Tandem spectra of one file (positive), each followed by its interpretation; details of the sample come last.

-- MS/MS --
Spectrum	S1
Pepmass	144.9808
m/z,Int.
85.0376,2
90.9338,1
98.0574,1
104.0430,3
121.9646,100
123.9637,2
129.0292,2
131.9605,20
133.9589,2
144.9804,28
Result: Reads as inorganic or metal-containing ion. Estimated probability 0.80. Observed at 589 s.

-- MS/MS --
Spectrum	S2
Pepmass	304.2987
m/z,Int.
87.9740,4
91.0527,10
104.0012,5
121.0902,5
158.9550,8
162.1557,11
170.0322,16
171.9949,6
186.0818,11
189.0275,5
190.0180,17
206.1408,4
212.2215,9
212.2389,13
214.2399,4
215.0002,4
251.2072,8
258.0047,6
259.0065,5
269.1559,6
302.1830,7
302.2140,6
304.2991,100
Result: Tentative composition C21H38N+. Observed at 593 s.

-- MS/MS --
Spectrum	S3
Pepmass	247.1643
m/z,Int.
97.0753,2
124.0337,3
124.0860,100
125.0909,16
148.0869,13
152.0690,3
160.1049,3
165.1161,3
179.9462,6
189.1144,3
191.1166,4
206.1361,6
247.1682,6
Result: Tentative composition C11H23N2O4+. A better scan would help confirm this. Some main peaks are unassigned, so the spectrum may be mixed. Observed at 593 s.

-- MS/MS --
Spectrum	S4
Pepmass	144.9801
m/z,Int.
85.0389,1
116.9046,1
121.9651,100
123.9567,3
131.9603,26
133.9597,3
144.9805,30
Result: Reads as inorganic or metal-containing ion. Estimated probability 0.80. Observed at 598 s.

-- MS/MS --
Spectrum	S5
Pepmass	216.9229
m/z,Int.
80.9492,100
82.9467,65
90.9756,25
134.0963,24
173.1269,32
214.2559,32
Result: Reads as salt cluster ion (C2O2ClF3Na3+). Estimated probability 0.97. Observed at 599 s.

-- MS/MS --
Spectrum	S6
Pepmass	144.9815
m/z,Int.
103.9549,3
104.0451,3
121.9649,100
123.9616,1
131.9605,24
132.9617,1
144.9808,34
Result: Reads as inorganic or metal-containing ion. Estimated probability 0.80. Observed at 601 s.

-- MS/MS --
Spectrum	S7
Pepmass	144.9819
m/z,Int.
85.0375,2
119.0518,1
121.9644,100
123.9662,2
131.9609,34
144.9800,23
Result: Reads as inorganic or metal-containing ion. Estimated probability 0.80. Observed at 602 s.

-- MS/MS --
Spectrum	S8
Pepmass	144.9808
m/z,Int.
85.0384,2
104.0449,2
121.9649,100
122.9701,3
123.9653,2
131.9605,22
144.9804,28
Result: Reads as inorganic or metal-containing ion. Estimated probability 0.80. Observed at 607 s.

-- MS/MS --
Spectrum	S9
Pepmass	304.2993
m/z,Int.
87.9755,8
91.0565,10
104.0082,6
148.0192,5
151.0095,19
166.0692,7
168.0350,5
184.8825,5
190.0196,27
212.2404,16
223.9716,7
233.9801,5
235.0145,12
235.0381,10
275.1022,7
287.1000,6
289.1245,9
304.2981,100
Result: Tentative composition C21H38N+. Observed at 609 s.

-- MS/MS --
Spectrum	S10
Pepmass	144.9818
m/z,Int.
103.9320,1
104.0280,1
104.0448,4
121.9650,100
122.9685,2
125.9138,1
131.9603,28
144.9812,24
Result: Reads as inorganic or metal-containing ion. Estimated probability 0.80. Observed at 609 s.

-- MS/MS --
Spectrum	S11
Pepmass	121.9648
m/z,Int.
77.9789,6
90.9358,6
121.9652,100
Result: Reads as inorganic or metal-containing ion. A better scan would help confirm this. Estimated probability 0.50. Observed at 612 s.

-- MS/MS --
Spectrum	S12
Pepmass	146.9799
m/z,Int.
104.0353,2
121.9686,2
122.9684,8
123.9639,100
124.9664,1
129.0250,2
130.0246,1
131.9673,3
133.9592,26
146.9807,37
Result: Reads as inorganic or metal-containing ion. Estimated probability 0.80. Observed at 613 s.

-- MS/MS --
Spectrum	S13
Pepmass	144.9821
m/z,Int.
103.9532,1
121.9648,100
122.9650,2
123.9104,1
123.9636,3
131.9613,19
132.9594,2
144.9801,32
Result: Reads as inorganic or metal-containing ion. Estimated probability 0.80. Observed at 622 s.

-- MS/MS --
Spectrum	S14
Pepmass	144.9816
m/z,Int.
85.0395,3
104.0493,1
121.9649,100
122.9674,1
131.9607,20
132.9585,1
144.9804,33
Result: Reads as inorganic or metal-containing ion. Estimated probability 0.80. Observed at 623 s.

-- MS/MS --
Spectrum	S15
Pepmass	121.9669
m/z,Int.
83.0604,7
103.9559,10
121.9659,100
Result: Reads as inorganic or metal-containing ion. A better scan would help confirm this. Estimated probability 0.63. Observed at 623 s.

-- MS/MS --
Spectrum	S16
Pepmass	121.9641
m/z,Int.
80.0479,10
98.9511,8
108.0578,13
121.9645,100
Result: Reads as inorganic or metal-containing ion. A better scan would help confirm this. Estimated probability 0.55. Observed at 624 s.

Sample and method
Acquired on: maXis
Study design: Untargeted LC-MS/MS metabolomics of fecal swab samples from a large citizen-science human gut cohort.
Run type: blank
Study: AmericanGut3K dataset
